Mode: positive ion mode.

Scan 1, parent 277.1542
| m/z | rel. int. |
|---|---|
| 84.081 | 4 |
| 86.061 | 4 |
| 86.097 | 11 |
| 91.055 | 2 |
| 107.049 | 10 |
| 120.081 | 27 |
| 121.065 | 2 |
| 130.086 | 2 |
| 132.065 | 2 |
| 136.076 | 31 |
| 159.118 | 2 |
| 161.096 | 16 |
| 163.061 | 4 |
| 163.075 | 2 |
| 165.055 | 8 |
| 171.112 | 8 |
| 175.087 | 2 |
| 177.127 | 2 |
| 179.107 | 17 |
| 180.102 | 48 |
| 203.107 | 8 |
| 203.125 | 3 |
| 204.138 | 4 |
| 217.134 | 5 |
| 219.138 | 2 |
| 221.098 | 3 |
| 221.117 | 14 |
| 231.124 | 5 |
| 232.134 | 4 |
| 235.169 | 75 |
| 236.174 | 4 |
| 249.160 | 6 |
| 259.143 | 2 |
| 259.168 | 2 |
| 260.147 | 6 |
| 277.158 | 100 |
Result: Small ions: 136.076 C8H10NO+, 120.081 C8H10N+, 107.049 C7H7O+, 86.097 C5H12N+, 86.061 C4H8NO+, 84.081 C5H10N+. Commonly read as 136.076 (tyrosine immonium), 120.081 (phenylalanine immonium), though other structures fit. Eluted at 6.6 min.

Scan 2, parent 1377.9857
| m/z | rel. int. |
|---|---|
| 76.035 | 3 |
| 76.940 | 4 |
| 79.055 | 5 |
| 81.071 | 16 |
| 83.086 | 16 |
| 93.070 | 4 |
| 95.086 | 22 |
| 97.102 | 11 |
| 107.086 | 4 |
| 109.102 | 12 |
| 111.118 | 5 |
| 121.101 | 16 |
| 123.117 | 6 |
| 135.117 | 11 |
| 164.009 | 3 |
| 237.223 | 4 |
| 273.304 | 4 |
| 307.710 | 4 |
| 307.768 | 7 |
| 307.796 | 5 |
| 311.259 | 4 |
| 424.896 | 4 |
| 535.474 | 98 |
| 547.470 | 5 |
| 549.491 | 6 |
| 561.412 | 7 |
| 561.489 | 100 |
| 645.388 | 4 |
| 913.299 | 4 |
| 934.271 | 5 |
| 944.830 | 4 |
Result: The ion is C72H144N2NaO16P2+. This ion alone may not settle the call. Much of the strong signal is not assigned to this ion. Eluted at 7.9 min.

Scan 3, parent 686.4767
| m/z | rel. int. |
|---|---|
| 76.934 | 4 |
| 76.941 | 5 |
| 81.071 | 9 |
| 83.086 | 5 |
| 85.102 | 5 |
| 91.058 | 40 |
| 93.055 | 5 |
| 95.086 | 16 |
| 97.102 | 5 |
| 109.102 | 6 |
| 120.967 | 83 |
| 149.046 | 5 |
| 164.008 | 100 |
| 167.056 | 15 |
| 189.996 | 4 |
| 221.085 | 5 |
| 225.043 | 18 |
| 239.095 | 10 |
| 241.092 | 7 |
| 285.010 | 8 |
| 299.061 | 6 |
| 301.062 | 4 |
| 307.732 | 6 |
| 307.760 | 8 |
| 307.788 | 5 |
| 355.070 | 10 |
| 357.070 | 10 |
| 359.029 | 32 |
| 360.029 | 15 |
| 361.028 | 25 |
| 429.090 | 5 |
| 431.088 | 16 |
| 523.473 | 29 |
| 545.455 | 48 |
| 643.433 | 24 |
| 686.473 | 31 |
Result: The ion is C35H70NNaO8P+. A better scan would help confirm this. Eluted at 8.3 min.

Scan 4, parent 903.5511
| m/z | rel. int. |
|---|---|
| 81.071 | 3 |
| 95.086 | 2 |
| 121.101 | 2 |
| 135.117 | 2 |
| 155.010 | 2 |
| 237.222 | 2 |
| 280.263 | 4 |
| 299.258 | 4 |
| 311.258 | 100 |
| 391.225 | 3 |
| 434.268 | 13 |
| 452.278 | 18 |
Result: Best ion formula, uncertain: C42H85N2O14P2+. Class: Glycerophospholipids. Confidence 0.82. Eluted at 6.3 min.
Peaks: 299.258 C18H35O3+; 311.258 C19H35O3+; 452.278 C21H43NO7P+

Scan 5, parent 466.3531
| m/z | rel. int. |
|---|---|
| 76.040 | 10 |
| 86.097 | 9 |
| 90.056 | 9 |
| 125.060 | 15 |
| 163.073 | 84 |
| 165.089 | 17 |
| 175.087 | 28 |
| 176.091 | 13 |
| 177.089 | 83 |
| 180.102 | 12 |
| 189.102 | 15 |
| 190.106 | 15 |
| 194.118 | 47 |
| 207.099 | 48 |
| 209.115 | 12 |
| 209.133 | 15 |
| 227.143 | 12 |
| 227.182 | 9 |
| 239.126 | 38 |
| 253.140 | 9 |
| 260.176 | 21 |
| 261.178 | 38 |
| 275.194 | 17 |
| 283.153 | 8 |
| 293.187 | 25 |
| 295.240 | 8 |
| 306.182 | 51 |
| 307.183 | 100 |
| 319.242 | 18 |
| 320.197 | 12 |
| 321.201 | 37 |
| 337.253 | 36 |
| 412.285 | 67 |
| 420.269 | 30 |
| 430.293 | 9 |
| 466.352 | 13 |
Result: Small ions: 125.060 C7H9O2+, 90.056 C3H8NO2+, 76.040 C2H6NO2+. Eluted at 6.2 min.

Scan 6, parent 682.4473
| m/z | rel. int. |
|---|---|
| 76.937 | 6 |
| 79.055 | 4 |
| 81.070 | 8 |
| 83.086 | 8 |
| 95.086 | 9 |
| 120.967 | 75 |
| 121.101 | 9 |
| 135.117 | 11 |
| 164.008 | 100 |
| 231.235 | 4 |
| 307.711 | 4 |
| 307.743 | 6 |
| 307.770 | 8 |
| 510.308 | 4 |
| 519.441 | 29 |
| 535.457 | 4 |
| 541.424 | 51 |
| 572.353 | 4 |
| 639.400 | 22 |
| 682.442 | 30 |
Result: Small ions: 135.117 C10H15+, 121.101 C9H13+, 95.086 C7H11+, 81.070 C6H9+. Eluted at 8.1 min.

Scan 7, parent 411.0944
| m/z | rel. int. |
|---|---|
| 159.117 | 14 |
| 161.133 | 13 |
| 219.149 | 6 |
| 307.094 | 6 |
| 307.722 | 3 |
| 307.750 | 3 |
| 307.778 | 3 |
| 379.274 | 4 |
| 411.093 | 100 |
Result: Small ions: 161.133 C12H17+, 159.117 C12H15+. Tentative formulas, best first: C20H19N4O2S2+ 0.10. Eluted at 6.7 min.

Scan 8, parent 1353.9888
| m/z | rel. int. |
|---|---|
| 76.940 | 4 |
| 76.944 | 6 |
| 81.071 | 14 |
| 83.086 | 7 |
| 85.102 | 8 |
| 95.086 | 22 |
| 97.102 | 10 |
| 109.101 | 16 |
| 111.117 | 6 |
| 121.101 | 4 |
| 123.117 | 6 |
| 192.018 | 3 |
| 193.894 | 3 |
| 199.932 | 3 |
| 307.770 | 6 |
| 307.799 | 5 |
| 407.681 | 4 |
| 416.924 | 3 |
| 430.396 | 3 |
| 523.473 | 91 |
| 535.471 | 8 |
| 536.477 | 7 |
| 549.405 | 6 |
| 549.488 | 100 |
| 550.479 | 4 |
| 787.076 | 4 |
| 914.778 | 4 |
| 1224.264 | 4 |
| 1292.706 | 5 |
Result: Small ions: 123.117 C9H15+, 111.117 C8H15+, 109.101 C8H13+, 97.102 C7H13+, 95.086 C7H11+, 85.102 C6H13+, 83.086 C6H11+, 81.071 C6H9+. Eluted at 8.1 min.

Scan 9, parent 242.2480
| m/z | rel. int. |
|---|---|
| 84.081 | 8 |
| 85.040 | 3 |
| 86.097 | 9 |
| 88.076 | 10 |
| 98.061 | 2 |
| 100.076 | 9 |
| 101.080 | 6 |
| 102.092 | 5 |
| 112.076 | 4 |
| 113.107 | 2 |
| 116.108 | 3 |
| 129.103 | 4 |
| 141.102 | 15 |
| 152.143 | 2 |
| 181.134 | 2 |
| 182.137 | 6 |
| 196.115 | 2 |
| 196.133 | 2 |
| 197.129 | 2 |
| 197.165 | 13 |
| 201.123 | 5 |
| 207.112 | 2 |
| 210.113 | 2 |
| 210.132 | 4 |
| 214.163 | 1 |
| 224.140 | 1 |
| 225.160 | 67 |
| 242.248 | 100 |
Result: Small ions: 102.092 C5H12NO+, 100.076 C5H10NO+, 88.076 C4H10NO+, 86.097 C5H12N+, 84.081 C5H10N+. Eluted at 6.9 min.

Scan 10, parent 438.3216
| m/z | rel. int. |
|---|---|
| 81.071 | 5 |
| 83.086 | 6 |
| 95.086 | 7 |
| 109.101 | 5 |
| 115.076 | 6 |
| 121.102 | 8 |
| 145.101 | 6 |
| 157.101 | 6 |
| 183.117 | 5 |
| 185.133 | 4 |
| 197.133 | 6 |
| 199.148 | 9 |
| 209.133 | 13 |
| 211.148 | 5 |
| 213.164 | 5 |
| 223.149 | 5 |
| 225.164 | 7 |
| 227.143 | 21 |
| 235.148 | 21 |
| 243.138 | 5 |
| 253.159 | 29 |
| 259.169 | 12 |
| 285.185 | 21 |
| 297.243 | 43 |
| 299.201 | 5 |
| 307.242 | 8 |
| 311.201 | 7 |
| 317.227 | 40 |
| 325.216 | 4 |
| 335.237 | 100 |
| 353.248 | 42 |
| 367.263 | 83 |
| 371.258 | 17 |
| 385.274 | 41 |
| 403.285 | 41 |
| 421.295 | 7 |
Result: Tentatively COC(=O)CCC(C)C1CCC2C3C(=O)CC4CC(O)CCC4(C)C3CC(O)C12C (C25H40O5, [M+NH4]+). Class: Steroids and steroid derivatives. Confidence 0.65. Eluted at 6.2 min.
Peaks: 81.071 C6H9+; 83.086 C6H11+; 95.086 C7H11+; 109.101 C8H13+; 115.076 C6H11O2+; 121.102 C9H13+; 145.101 C11H13+; 157.101 C12H13+; 183.117 C14H15+; 185.133 C14H17+; 197.133 C15H17+; 199.148 C15H19+; 209.133 C16H17+; 211.148 C16H19+; 213.164 C16H21+; 223.149 C17H19+; 225.164 C17H21+; 227.143 C16H19O+; 235.148 C18H19+; 297.243 C18H33O3+ loss of C7H11NO2; 307.242 C23H31+ loss of C2H13NO5; 325.216 C22H29O2+ loss of C3H15NO3; 335.237 C24H31O+ loss of CH13NO4; 353.248 C24H33O2+ loss of CH11NO3; 367.263 C25H35O2+ loss of H9NO3; 371.258 C24H35O3+ loss of CH9NO2; 385.274 C25H37O3+ loss of 2 H2O + NH3; 403.285 C25H39O4+ loss of H2O + NH3; 421.295 C25H41O5+ loss of NH3
Chance of each structure for C25H40O5 [M+NH4]+: COC(=O)CCC(C)C1CCC2C3C(=O)CC4CC(O)CCC4(C)C3CC(O)C12C, p=0.65; none of these, p=0.35

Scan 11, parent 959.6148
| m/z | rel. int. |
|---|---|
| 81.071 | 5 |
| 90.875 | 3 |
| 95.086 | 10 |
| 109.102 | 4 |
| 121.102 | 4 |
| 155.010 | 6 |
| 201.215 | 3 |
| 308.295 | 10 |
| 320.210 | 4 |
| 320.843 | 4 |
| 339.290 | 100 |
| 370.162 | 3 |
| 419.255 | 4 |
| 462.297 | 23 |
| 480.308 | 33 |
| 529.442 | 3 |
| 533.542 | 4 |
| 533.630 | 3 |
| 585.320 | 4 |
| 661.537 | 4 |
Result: Best ion formula, uncertain: C46H93N2O14P2+. Confidence 0.77. Eluted at 6.5 min.
Peaks: 81.071 C6H9+; 95.086 C7H11+; 121.102 C9H13+; 155.010 C3H8O5P+; 308.295 C20H38NO+; 339.290 C21H39O3+; 462.297 C23H45NO6P+; 533.542 C35H69N2O+

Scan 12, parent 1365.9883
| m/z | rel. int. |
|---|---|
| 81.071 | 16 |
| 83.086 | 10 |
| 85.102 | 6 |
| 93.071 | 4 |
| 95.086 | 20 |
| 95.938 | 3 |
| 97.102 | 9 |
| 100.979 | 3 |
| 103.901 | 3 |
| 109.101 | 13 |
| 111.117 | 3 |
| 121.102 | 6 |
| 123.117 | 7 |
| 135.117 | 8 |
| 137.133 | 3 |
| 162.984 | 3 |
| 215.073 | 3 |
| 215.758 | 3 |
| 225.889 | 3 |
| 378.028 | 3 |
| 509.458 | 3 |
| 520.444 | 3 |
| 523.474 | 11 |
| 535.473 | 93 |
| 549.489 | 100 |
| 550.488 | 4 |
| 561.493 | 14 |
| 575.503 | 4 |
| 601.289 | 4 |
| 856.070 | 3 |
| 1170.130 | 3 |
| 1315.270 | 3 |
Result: Small ions: 135.117 C10H15+, 123.117 C9H15+, 121.102 C9H13+, 109.101 C8H13+, 97.102 C7H13+, 95.086 C7H11+, 85.102 C6H13+, 83.086 C6H11+, 81.071 C6H9+. Eluted at 8.1 min.

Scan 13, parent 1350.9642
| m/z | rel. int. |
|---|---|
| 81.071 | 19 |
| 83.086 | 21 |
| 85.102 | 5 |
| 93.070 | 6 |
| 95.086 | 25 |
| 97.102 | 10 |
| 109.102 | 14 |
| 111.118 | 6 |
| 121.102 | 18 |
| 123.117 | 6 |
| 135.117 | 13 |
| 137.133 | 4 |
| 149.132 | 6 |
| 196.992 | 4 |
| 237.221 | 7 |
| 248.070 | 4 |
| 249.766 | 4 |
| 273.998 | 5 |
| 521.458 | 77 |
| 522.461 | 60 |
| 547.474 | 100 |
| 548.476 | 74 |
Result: Small ions: 149.132 C11H17+, 135.117 C10H15+, 123.117 C9H15+, 121.102 C9H13+, 111.118 C8H15+, 109.102 C8H13+, 97.102 C7H13+, 95.086 C7H11+, 93.070 C7H9+, 85.102 C6H13+, 83.086 C6H11+, 81.071 C6H9+. Eluted at 6.8 min.

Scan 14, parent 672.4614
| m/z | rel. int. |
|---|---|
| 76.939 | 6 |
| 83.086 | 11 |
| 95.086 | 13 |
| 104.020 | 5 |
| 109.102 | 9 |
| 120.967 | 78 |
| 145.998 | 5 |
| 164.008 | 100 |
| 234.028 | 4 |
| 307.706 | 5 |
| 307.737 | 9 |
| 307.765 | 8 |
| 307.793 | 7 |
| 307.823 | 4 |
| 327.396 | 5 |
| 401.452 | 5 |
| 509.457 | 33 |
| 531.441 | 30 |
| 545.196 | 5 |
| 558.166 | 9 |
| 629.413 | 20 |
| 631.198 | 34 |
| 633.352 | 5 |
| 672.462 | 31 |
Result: Probably PE 29:0, C34H68NO8P, as [M+Na]+. This ion alone may not settle the call. Confidence 0.84. Eluted at 7.8 min.
Peaks: 83.086 C6H11+; 95.086 C7H11+; 109.102 C8H13+; 145.998 C2H6NNaO3P+; 164.008 C2H8NNaO4P+; 531.441 C32H60NaO4+ loss of C2H8NO4P; 672.462 C34H68NNaO8P+ (precursor)

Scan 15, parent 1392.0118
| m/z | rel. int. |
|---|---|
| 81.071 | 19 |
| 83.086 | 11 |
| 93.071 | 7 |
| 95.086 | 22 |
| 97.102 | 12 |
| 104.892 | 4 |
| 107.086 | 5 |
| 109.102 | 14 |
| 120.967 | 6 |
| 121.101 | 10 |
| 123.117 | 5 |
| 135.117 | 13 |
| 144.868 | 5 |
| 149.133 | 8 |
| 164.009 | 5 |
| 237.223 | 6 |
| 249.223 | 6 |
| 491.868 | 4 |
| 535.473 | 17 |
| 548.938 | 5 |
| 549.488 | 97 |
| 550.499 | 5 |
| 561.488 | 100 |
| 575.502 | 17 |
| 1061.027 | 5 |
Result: Small ions: 149.133 C11H17+, 135.117 C10H15+, 121.101 C9H13+, 109.102 C8H13+, 107.086 C8H11+, 97.102 C7H13+, 95.086 C7H11+, 93.071 C7H9+, 83.086 C6H11+, 81.071 C6H9+. Eluted at 8.1 min.

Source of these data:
Source: Alteromonas
Acquired on: Q Exactive
Preparation in this study: Culture extracts, PPL solid-phase extraction, with or without acidification to pH 2; Q Exactive DDA-MS/MS, native ESI with or without post-column iron addition.
Genotype: wild type
Medium: iron-supplemented medium
Extract: PPL SPE, acidified to pH 2
Title: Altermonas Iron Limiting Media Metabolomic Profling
